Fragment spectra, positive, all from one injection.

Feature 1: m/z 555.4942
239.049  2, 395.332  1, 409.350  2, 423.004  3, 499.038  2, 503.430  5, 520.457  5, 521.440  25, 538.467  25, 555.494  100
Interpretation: Precursor loses NH3 to 538.467, H2O + NH3 to 520.457. Tentative formulas, best first: C36H63N2O2+, score 0.92. If right, neutral C36H62N2O2, [M+H]+. Under C36H63N2O2+: fragments: 538.467 C36H60NO2+, 520.457 C36H58NO+, 409.350 C29H45O+. RT 10.3 min.

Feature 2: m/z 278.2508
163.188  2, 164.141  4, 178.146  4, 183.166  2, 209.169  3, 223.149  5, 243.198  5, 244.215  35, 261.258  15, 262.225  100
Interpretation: The ion is C18H32NO+. This scan alone may not settle the call. Much of the strong signal is not assigned to this ion. RT 10.7 min.

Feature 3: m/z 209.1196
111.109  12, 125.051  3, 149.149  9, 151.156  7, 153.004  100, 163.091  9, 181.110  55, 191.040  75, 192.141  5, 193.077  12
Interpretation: The ion is C12H17O3+. May be an in-source fragment. Much of the strong signal is not assigned to this ion. RT 9.8 min.

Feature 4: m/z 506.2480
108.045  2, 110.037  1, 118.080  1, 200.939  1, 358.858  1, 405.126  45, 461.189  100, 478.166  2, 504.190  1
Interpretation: Precursor loses C2H7N to 461.189. Tentative formulas, best first: C23H42NO7P2+, score 0.25; C32H32N3O3+, score 0.11. RT 10.2 min.

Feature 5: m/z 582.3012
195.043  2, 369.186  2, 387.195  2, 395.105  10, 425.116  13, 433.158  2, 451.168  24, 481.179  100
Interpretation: No annotation. RT 10.8 min.

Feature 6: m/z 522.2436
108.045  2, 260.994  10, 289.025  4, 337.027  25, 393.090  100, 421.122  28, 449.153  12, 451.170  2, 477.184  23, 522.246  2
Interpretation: Precursor loses C2H7N to 477.184. Tentative formulas, best first: C23H42NO8P2+, score 0.17. RT 11.6 min.

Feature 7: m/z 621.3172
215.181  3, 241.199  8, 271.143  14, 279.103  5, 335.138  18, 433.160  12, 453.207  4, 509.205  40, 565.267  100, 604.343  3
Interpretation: The ion is C33H51O7P2+. This scan alone may not settle the call. RT 11.1 min.

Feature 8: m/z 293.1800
153.056  1, 181.051  10 <C9H9O4+>, 209.119  18 <C12H17O3+ (C5H8O lost)>, 219.104  2, 237.115  100 <C13H17O4+ (C4H8 lost)>, 261.151  1, 265.183  10 <C16H25O3+ (CO lost)>, 293.177  15 <precursor>
Interpretation: Tentative composition C17H25O4+. RT 10.8 min.

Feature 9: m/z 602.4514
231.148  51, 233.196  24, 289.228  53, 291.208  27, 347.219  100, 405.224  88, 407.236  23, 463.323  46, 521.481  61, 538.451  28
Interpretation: Tentative composition C29H64NO11+. This scan alone may not settle the call. RT 10.0 min.

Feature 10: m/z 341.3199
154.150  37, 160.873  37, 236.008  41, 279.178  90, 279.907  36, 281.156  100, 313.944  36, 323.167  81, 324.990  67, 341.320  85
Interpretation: Tentative composition C20H41N2O2+. This scan alone may not settle the call. RT 10.4 min.

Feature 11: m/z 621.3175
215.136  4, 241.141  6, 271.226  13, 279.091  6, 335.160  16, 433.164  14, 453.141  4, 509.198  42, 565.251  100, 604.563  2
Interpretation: The ion is C33H51O7P2+. This scan alone may not settle the call. RT 9.9 min.

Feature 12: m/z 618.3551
101.061  7 <C5H9O2+>, 111.045  28 <C6H7O2+>, 129.056  36 <C6H9O3+>, 147.066  8 <C6H11O4+>, 183.103  32 <C10H15O3+>, 201.114  100 <C10H17O4+>, 255.161  16 <C14H23O4+>, 311.152  6 <C16H23O6+>, 329.162  14 <C16H25O7+>, 401.221  25 <C20H33O8+>
Interpretation: Likely (AA-BD)3 cyclic, O=C1CCCCC(=O)OCCCCOC(=O)CCCCC(=O)OCCCCOC(=O)CCCCC(=O)OCCCCO1 (C30H48O12, [M+NH4]+). Likely class: Carboxylic acids and derivatives. RT 11.2 min.
Candidates for C30H48O12 [M+NH4]+, with the chance of each: (AA-BD)3 cyclic, O=C1CCCCC(=O)OCCCCOC(=O)CCCCC(=O)OCCCCOC(=O)CCCCC(=O)OCCCCO1 82% | not listed 18%

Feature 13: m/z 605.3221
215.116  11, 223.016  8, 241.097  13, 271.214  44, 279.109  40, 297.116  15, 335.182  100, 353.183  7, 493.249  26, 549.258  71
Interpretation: The ion is C33H51O6P2+. This scan alone may not settle the call. RT 11.6 min.

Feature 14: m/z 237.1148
111.045  19 <C6H7O2+>, 116.969  96, 134.980  11, 153.056  25 <C8H9O3+ (C5H8O lost)>, 181.051  80 <C9H9O4+ (C4H8 lost)>, 191.108  29 <C12H15O2+ (CH2O2 lost)>, 195.038  40, 209.119  33 <C12H17O3+ (CO lost)>, 219.104  20 <C13H15O3+ (H2O lost)>, 237.114  100 <precursor>
Interpretation: The ion is C13H17O4+. RT 10.9 min.

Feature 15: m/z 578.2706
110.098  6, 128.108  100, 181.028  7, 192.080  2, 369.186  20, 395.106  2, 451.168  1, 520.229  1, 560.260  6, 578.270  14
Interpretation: Tentative formulas, best first: C26H46NO9P2+, score 0.53. If right, neutral C26H45NO9P2, [M+H]+. Under C26H46NO9P2+: fragments: 560.260 C26H44NO8P2+, 369.186 C19H30O5P+, 181.028 C5H10O5P+, 128.108 C7H14NO+, 110.098 C7H12N+. RT 9.7 min.

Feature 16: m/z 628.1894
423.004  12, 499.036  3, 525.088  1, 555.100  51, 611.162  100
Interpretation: Precursor loses NH3 to 611.162. Tentative formulas, best first: C22H34N3O18+, score 0.78; C25H35NNaO16+, score 0.15. Under C22H34N3O18+: main product ions: 611.162 C22H31N2O18+, 555.100 C18H23N2O18+, 423.004 C8H11N2O18+. RT 10.2 min.

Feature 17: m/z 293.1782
153.056  2, 167.108  2, 181.051  18 <C9H9O4+>, 191.108  3, 209.119  28 <C12H17O3+ (C5H8O lost)>, 219.103  3, 237.114  100 <C13H17O4+ (C4H8 lost)>, 265.182  16 <C16H25O3+ (CO lost)>, 275.222  3, 293.177  15 <precursor>
Interpretation: Likely formula C17H24O4 ([M+H]+, ion C17H25O4+). RT 9.8 min.

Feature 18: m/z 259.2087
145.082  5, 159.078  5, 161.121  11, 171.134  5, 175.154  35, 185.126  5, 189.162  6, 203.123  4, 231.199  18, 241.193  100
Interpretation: Tentative composition C18H27O+. May be an in-source fragment. Much of the strong signal is not assigned to this ion. RT 11.4 min.

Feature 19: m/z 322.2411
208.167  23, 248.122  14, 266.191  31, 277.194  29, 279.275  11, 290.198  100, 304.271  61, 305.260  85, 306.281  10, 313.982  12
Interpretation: Tentative composition C19H32NO3+. This scan alone may not settle the call. Much of the strong signal is not assigned to this ion. RT 10.5 min.

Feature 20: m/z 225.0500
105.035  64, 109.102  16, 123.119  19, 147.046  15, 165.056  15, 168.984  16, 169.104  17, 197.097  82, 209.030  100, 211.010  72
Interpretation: No confident match or formula. RT 10.9 min.

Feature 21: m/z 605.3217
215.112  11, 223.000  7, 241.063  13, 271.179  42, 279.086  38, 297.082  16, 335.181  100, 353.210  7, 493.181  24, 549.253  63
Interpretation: The ion is C33H51O6P2+. This scan alone may not settle the call. RT 10.5 min.

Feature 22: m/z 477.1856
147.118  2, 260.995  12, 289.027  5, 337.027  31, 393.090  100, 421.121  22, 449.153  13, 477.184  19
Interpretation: Precursor loses C2H4 to 449.153, C4H8 to 421.121. Tentative formulas, best first: C22H29N4O6S+, score 0.09. RT 11.4 min.

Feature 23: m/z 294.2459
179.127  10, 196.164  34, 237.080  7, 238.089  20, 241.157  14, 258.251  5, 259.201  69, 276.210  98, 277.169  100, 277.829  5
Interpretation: The ion is C18H32NO2+. This scan alone may not settle the call. Much of the strong signal is not assigned to this ion. RT 10.8 min.

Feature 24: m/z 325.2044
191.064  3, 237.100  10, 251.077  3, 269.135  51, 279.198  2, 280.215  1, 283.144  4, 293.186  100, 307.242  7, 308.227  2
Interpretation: Tentative composition C18H29O5+. This scan alone may not settle the call. Much of the strong signal is not assigned to this ion. RT 10.8 min.

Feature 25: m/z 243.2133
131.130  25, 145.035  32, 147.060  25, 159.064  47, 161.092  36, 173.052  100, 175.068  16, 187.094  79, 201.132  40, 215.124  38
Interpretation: Not annotated. RT 9.9 min.

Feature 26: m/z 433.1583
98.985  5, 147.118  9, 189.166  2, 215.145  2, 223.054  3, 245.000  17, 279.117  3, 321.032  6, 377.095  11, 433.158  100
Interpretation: Precursor loses C4H8 to 377.095. Fragments with one fitting formula: 147.118 C11H15+. Tentative formulas, best first: C19H31O7P2+, score 0.39; C24H27NaO4P+, score 0.13. RT 11.3 min.

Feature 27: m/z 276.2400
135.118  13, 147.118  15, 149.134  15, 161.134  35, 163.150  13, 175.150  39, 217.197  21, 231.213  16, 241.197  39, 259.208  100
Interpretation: No annotation. RT 11.3 min.

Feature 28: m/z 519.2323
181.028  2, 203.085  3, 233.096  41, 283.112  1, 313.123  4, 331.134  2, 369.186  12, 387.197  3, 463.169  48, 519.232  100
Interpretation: Precursor loses C4H8 to 463.169. Tentative formulas, best first: C24H41O8P2+, score 0.37. RT 11.3 min.

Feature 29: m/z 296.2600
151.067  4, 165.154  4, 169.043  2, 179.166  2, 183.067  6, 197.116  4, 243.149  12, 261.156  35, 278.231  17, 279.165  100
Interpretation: Tentative composition C18H34NO2+. Much of the strong signal is not assigned to this ion. RT 10.5 min.

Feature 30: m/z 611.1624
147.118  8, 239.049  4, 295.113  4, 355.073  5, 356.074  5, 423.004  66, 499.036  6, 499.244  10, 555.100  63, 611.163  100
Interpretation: Precursor loses C4H8 to 555.100. Fragments with one fitting formula: 147.118 C11H15+. RT 10.3 min.

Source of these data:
Organism: Mus musculus
Acquired on: LTQ Orbitrap Velos
Preparation in this study: Lipid extraction from about 2x10^5 dendritic cells; LC-MS in positive ion mode on an LTQ Orbitrap Velos.
Method: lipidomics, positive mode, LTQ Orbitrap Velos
Time: 12 h
Material: dendritic cells
Treatment: mock inoculum
Data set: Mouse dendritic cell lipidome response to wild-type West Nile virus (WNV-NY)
Keywords: omics, proteomics, West Nile virus
Repository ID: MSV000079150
